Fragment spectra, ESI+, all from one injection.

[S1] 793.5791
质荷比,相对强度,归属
59.0528,0.083,
79.0657,0.114,
87.0446,0.264,C4H7O2+
99.0819,0.258,C6H11O+
108.0866,0.976,
115.0757,0.534,C6H11O2+
117.0909,0.867,C6H13O2+
137.1057,0.389,
157.1227,0.506,C9H17O2+
166.1282,0.159,
175.1337,1.000,C9H19O3+
176.1325,0.083,
190.9021,0.088,
204.1544,0.083,
233.1756,0.426,C12H25O4+
291.2138,0.099,
367.2692,0.192,
425.2968,0.114,
Call: Best ion formula, uncertain: C46H82O8P+. Another ion of the same compound would help confirm this. RT = 9.8 min

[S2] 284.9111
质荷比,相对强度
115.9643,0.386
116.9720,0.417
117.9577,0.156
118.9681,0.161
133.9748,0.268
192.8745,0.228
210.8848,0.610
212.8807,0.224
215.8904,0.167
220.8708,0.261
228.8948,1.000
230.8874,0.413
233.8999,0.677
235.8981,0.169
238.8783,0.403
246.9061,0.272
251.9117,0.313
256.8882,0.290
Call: Likely inorganic or metal-containing ion. RT = 11.5 min

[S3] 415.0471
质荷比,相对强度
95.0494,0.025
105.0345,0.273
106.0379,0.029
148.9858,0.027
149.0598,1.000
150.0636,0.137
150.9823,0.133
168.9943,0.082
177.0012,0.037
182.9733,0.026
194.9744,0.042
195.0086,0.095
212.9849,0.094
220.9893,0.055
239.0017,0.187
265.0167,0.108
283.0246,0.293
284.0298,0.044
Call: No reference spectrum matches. Candidate ion formulas, none certain: C18H16NaO8S+ (100% of fragment height). RT = 12.4 min

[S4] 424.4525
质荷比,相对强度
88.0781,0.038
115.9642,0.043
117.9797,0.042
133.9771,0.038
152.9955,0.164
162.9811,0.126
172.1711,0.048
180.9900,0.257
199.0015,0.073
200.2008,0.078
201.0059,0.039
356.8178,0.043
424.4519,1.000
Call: Ion formula C28H58NO+; adduct and structure open. A better scan would help confirm this. RT = 10.9 min

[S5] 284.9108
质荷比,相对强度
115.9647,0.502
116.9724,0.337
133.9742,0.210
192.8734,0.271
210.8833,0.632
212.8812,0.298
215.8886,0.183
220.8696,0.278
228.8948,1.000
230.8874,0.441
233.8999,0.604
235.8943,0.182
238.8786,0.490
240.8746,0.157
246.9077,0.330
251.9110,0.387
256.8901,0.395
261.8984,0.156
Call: Likely inorganic or metal-containing ion. RT = 10.9 min

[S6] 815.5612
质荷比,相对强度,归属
117.0913,0.010,C6H13O2+
157.1039,0.011,
175.1323,0.007,C9H19O3+
186.1242,0.013,
313.2018,0.010,
331.2262,0.007,
337.1013,0.010,
389.2564,0.013,
390.2551,0.007,
447.2988,0.008,
448.3023,0.006,
505.3373,0.008,C28H51NaO4P+
563.3775,0.012,
621.4219,0.012,
679.4613,0.013,
737.5087,0.008,C40H75NaO8P+ loss of C6H6
795.5463,0.006,
815.5609,1.000,precursor
Call: Best ion formula, uncertain: C46H81NaO8P+. Another ion of the same compound would help confirm this. RT = 9.8 min

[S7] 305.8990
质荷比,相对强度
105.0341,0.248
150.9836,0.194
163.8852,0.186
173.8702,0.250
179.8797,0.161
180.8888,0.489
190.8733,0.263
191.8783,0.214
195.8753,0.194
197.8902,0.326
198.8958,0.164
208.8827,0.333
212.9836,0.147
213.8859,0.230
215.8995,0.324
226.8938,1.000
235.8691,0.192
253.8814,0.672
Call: Likely inorganic or metal-containing ion. RT = 12.4 min

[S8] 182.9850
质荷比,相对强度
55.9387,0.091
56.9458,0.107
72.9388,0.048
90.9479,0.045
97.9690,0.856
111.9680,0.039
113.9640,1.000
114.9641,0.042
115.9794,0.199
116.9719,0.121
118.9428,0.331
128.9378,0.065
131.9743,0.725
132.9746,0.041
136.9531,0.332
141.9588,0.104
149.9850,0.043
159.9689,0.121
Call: Likely inorganic or metal-containing ion. RT = 12.4 min

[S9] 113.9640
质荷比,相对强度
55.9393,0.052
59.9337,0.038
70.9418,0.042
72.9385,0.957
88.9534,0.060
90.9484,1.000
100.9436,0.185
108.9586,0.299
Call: Likely inorganic or metal-containing ion. RT = 12.4 min

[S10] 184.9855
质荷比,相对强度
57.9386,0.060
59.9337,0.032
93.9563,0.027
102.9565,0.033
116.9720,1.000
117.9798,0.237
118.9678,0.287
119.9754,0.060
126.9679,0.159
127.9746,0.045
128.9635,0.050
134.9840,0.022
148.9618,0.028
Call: Likely inorganic or metal-containing ion. RT = 12.2 min

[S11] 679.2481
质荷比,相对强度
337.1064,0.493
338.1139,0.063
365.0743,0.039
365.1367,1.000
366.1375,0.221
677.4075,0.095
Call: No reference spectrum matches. Candidate ion formulas, none certain: C29H43O18+ (89% of fragment height). RT = 10.1 min

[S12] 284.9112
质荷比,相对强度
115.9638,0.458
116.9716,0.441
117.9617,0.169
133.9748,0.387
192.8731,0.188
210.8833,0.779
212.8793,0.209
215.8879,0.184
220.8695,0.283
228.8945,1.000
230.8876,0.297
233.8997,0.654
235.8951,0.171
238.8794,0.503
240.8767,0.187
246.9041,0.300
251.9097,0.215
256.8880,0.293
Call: Likely inorganic or metal-containing ion. RT = 10.4 min

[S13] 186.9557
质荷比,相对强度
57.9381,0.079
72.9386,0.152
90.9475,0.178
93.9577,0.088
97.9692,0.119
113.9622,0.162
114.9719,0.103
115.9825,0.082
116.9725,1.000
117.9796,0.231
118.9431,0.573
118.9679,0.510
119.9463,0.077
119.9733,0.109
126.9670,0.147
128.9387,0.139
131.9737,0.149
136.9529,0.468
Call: Likely inorganic or metal-containing ion. RT = 12.5 min

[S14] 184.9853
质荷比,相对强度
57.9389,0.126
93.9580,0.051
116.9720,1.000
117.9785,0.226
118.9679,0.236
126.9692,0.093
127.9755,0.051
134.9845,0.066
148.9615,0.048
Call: Likely inorganic or metal-containing ion. RT = 11.7 min

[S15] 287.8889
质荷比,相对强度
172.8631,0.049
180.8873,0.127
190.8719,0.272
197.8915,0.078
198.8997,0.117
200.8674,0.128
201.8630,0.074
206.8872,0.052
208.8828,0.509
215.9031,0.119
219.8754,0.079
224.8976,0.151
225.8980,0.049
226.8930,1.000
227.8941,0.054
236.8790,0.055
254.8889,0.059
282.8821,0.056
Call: Likely inorganic or metal-containing ion. RT = 12.5 min

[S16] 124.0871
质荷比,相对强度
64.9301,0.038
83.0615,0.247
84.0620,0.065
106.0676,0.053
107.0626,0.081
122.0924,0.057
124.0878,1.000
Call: Ion formula C6H10N3+; adduct and structure open. A better scan would help confirm this. RT = 12.2 min

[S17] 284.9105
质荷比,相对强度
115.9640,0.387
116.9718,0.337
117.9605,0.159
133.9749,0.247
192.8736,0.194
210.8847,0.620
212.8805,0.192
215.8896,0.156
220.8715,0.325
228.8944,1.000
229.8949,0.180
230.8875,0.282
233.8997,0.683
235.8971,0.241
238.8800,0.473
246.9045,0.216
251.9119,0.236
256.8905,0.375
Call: Likely inorganic or metal-containing ion. RT = 12.0 min

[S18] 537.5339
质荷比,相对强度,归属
281.2948,0.151,C18H37N2+
282.2794,1.000,C18H36NO+
283.2826,0.184,
299.3064,0.204,C18H39N2O+
300.3129,0.064,
309.8140,0.061,
318.7933,0.118,
336.8038,0.161,
354.8156,0.056,
363.7944,0.091,
381.8003,0.269,
399.8102,0.055,
408.7876,0.087,
415.8046,0.086,
426.8004,0.237,
444.8100,0.055,
489.8050,0.126,
535.3247,0.104,
Call: Tentatively N-[2-(hexadecanoylamino)ethyl]hexadecanamide, CCCCCCCCCCCCCCCC(=O)NCCNC(=O)CCCCCCCCCCCCCCC or a related isomer (C34H68N2O2, [M+H]+). Likely class: Fatty Acyls. RT = 11.3 min.
Possible structures for C34H68N2O2 [M+H]+ (probability): N-[2-(hexadecanoylamino)ethyl]hexadecanamide, CCCCCCCCCCCCCCCC(=O)NCCNC(=O)CCCCCCCCCCCCCCC (65%) | other (35%)

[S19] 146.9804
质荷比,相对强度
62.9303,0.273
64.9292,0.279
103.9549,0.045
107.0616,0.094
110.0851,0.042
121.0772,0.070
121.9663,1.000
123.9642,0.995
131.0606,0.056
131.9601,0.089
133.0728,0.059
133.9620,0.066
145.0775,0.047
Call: Likely inorganic or metal-containing ion. RT = 12.1 min

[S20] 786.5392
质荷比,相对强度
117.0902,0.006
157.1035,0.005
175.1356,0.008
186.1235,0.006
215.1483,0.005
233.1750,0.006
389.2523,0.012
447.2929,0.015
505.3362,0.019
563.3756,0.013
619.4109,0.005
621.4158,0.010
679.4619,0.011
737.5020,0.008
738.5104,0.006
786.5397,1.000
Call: Best ion formula, uncertain: C44H78NNaO7P+. Another ion of the same compound would help confirm this. RT = 9.6 min

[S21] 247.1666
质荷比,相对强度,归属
83.0607,0.067,C4H7N2+
94.9457,0.058,
107.0608,0.052,C6H7N2+
124.0865,1.000,C6H10N3+
125.0922,0.073,
135.9722,0.097,
148.0874,0.270,C8H10N3+ loss of C4H9N3
162.1002,0.085,
165.1125,0.101,C8H13N4+ loss of C4H6N2
167.8838,0.072,
212.8804,0.067,
230.8918,0.112,
Call: Best ion formula, uncertain: C12H19N6+. RT = 12.2 min

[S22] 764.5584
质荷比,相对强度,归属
59.0524,0.085,
79.0648,0.089,
87.0456,0.266,C4H7O2+
99.0798,0.170,C6H11O+
101.0986,0.120,
108.0866,0.970,
115.0764,0.460,C6H11O2+
117.0911,1.000,C6H13O2+
137.1078,0.403,
157.1210,0.415,C9H17O2+
166.1280,0.138,
175.1329,0.812,C9H19O3+
176.1395,0.117,
195.1472,0.105,
204.1573,0.108,
233.1740,0.392,C12H25O4+
367.2695,0.122,
425.3098,0.091,C28H41O3+
Call: Best ion formula, uncertain: C44H79NO7P+. A better scan would help confirm this. RT = 9.6 min

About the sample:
Organism: Homo sapiens
Acquired on: maXis
Preparation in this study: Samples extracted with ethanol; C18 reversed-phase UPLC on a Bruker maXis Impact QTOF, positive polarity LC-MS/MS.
Clinical group: healthy late preterm infant
Material: skin swab
Method: C18 RP-UPLC maXis Impact positive mode
